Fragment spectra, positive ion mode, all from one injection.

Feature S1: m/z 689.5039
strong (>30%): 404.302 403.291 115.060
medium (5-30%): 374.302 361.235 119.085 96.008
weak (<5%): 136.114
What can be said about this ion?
By mass alone: 119.085 C9H11+, 96.008 C4H2NO2+. RT = 14.4 min

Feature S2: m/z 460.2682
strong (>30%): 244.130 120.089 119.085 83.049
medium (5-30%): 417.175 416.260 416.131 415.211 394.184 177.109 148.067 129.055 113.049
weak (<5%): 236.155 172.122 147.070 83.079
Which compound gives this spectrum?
Tentative composition C26H38NO6+. A better scan would help confirm this. Confidence 0.70. RT = 14.5 min.
Assigned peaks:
- 83.049 C5H7O+
- 119.085 C9H11+
- 129.055 C6H9O3+
- 415.211 C24H31O6+ (C2H7N lost)

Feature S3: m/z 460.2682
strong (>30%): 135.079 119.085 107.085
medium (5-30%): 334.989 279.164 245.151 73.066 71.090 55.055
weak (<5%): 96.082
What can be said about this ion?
Tentative composition C26H38NO6+. Confidence 0.72. RT = 14.5 min.
Assigned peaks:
- 55.055 C4H7+
- 73.066 C4H9O+
- 107.085 C8H11+
- 119.085 C9H11+

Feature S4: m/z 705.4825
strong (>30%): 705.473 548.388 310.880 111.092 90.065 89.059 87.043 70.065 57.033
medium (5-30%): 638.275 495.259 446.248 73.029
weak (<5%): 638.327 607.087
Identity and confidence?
By mass alone: 111.092 C6H11N2+, 89.059 C4H9O2+, 87.043 C4H7O2+, 73.029 C3H5O2+, 70.065 C4H8N+, 57.033 C3H5O+. RT = 14.5 min

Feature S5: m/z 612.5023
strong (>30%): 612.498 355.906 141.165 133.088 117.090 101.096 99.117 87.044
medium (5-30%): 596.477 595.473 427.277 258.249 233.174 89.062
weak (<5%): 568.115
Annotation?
Precursor loses NH3 to 595.473. By mass alone: 141.165 C10H21+, 99.117 C7H15+, 87.044 C4H7O2+. RT = 14.5 min

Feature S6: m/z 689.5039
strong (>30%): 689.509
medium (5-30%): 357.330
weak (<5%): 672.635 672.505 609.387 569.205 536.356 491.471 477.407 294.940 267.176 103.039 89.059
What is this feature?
By mass alone: 103.039 C4H7O3+, 89.059 C4H9O2+. RT = 14.5 min

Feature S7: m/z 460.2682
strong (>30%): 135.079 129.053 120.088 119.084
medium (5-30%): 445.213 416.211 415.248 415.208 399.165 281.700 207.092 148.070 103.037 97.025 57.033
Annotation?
Tentative composition C26H38NO6+. A better scan would help confirm this. Some main peaks are unassigned, so the spectrum may be mixed. RT = 14.5 min

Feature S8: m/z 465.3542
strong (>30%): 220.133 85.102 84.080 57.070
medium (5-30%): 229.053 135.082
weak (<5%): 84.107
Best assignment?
By mass alone: 84.080 C5H10N+, 57.070 C4H9+. RT = 14.5 min

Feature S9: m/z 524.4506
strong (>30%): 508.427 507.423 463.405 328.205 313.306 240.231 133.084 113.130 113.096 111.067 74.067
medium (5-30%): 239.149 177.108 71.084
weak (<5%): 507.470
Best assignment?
Tentative composition C28H62NO7+. RT = 14.5 min

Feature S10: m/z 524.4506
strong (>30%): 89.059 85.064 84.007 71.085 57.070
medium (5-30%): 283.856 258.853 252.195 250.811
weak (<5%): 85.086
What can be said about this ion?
Tentative composition C28H62NO7+. Confidence 0.72. RT = 14.5 min.
Assigned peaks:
- 57.070 C4H9+
- 71.085 C5H11+
- 85.064 C5H9O+
- 252.195 C15H26NO2+

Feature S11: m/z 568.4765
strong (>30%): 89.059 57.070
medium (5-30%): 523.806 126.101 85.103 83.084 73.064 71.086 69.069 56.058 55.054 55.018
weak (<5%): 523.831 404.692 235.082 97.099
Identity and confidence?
Tentatively CCCCCCCCCCCCOCCOCCOCCOCCOCCOCCOCCOCCCC or a related isomer (C30H62O8, [M+NH4]+). Confidence 0.55. RT = 14.5 min.
Possible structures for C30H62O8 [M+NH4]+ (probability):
- CCCCCCCCCCCCOCCOCCOCCOCCOCCOCCOCCOCCCC 55%
- not listed 45%
Assigned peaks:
- 55.018 C3H3O+
- 55.054 C4H7+
- 57.070 C4H9+
- 69.069 C5H9+
- 71.086 C5H11+
- 73.064 C4H9O+

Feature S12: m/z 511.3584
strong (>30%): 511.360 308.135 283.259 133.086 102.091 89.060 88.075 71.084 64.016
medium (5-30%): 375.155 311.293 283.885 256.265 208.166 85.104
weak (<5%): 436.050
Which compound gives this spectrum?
By mass alone: 102.091 C5H12NO+, 89.060 C4H9O2+, 88.075 C4H10NO+, 71.084 C5H11+. RT = 14.5 min

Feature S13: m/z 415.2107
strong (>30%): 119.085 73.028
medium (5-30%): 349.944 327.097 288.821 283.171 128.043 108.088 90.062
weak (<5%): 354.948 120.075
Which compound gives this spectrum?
Tentative composition C24H31O6+. A better scan would help confirm this. Confidence 0.86. RT = 14.5 min.
Possible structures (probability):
- Dimethyldibenzylidene sorbitol, Cc1ccc(C2OC3COC(c4ccc(C)c(C)c4)OC3C(C(O)CO)O2)cc1C as [M+H]+ 13%
- Gelomulide O, CC(=O)OC1CC(OC(C)=O)C2(C)C(CCC34OC3C3=C(C)C(=O)OC3CC42)C1(C)C as [M+H-H2O]+ 11%
- not listed 76%
Assigned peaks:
- 73.028 C3H5O2+
- 119.085 C9H11+

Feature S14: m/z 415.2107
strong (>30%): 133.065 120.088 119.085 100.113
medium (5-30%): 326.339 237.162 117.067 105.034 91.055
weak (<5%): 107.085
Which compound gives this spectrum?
Tentative composition C24H31O6+. Confidence 0.87. RT = 14.5 min.
Possible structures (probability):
- Dimethyldibenzylidene sorbitol, Cc1ccc(C2OC3COC(c4ccc(C)c(C)c4)OC3C(C(O)CO)O2)cc1C as [M+H]+ 16%
- Gelomulide O, CC(=O)OC1CC(OC(C)=O)C2(C)C(CCC34OC3C3=C(C)C(=O)OC3CC42)C1(C)C as [M+H-H2O]+ 13%
- not listed 71%
Assigned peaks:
- 105.034 C7H5O+
- 119.085 C9H11+
- 133.065 C9H9O+

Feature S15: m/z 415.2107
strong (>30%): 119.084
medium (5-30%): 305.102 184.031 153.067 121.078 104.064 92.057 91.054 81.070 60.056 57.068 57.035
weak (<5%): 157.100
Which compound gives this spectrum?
The ion is C24H31O6+. Some main peaks are unassigned, so the spectrum may be mixed. RT = 14.5 min

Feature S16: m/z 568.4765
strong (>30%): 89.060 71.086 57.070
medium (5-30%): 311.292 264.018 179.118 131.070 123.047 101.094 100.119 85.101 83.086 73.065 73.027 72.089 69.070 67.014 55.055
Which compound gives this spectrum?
Tentatively CCCCCCCCCCCCOCCOCCOCCOCCOCCOCCOCCOCCCC or a related isomer (C30H62O8, [M+NH4]+). Likely class: Organooxygen compounds. Confidence 0.57. RT = 14.5 min.
Possible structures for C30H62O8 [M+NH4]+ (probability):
- CCCCCCCCCCCCOCCOCCOCCOCCOCCOCCOCCOCCCC 57%
- not listed 43%
Assigned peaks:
- 55.055 C4H7+
- 57.070 C4H9+
- 69.070 C5H9+
- 71.086 C5H11+
- 73.065 C4H9O+
- 83.086 C6H11+
- 85.101 C6H13+
- 131.070 C6H11O3+
- 311.292 C20H39O2+

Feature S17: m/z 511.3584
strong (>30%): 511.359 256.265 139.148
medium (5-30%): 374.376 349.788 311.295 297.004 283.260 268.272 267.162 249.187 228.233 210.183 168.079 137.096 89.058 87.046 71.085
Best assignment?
By mass alone: 139.148 C10H19+, 71.085 C5H11+. RT = 14.5 min

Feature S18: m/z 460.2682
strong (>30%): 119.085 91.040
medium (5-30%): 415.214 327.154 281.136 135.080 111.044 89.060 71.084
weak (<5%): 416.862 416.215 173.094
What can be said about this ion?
Tentative composition C26H38NO6+. A better scan would help confirm this. Confidence 0.70. RT = 14.5 min.
Assigned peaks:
- 91.040 C3H7O3+
- 111.044 C6H7O2+
- 119.085 C9H11+
- 135.080 C9H11O+

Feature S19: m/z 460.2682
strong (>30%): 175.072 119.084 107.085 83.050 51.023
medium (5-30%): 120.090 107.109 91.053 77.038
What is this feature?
Tentative composition C26H38NO6+. A better scan would help confirm this. Confidence 0.90. RT = 14.6 min.
Assigned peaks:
- 51.023 C4H3+
- 77.038 C6H5+
- 83.050 C5H7O+
- 107.085 C8H11+

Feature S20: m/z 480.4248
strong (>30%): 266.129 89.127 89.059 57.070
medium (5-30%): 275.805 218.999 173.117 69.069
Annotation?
Tentative composition C26H58NO6+. Confidence 0.68. RT = 14.6 min.
Possible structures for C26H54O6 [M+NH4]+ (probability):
- 2-[2-[2-[2-(2-hexadecoxyethoxy)ethoxy]ethoxy]ethoxy]ethanol, CCCCCCCCCCCCCCCCOCCOCCOCCOCCOCCO 10%
- CCCCCCCCCCOCCOCCOCCOCCOCCOCCCCCC 3%
- not listed 87%
Assigned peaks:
- 57.070 C4H9+
- 69.069 C5H9+
- 173.117 C9H17O3+

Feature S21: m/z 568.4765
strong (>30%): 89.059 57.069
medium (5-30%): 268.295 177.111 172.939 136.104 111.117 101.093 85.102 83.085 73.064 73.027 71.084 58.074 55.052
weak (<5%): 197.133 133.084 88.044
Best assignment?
C30H66NO8+; most likely C30H62O8 as [M+NH4]+. No structure assigned. A better scan would help confirm this. Confidence 0.73. RT = 14.6 min.
Possible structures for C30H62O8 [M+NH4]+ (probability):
- CCCCCCCCCCCCCCCCOCCOCCOCCOCCOCCOCCOCCO 27%
- CCCCCCCCCCCCOCCOCCOCCOCCOCCOCCOCCCCCCO 11%
- CCCCCCCCCCCCOCCOCCOCCOCCOCCOCCOCCOCCCC 8%
- CCCCCCCCOCCOCCOCCOCCOCCOCCOCCOCCCCCCCC 4%
- not listed 50%
Assigned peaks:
- 57.069 C4H9+
- 73.064 C4H9O+
- 83.085 C6H11+
- 111.117 C8H15+
- 197.133 C15H17+

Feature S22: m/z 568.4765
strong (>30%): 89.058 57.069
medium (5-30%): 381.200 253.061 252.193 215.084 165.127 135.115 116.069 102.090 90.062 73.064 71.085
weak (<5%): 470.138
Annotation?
Likely CCCCCCCCCCCCCCCCOCCOCCOCCOCCOCCOCCOCCO or a close isomer (C30H62O8, [M+NH4]+). Confidence 0.72. RT = 14.6 min.
Possible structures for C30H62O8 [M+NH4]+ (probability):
- CCCCCCCCCCCCCCCCOCCOCCOCCOCCOCCOCCOCCO 72%
- not listed 28%
Assigned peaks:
- 57.069 C4H9+
- 71.085 C5H11+
- 73.064 C4H9O+
- 165.127 C11H17O+

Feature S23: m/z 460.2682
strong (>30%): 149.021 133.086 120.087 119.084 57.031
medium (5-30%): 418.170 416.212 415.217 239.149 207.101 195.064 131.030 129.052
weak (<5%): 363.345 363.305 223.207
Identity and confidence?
Tentative composition C26H38NO6+. A better scan would help confirm this. Some main peaks are unassigned, so the spectrum may be mixed. RT = 14.6 min

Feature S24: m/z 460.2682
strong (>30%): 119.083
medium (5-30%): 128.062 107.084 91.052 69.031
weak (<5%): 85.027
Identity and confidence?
Tentative composition C26H38NO6+. A better scan would help confirm this. Some main peaks are unassigned, so the spectrum may be mixed. RT = 14.6 min

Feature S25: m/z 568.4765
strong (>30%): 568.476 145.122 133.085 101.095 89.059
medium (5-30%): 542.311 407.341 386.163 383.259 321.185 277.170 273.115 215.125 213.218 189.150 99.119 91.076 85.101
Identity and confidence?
Tentative composition C30H66NO8+. RT = 14.6 min

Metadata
Source: Tolypocladium inflatum
Mass spectrometer: 6545 Q-TOF LC/MS
Preparation in this study: Fungal extracts were prefractionated and further separated by HPLC; fractions analysed on an Agilent 6545 Q-TOF LC/MS.
Project: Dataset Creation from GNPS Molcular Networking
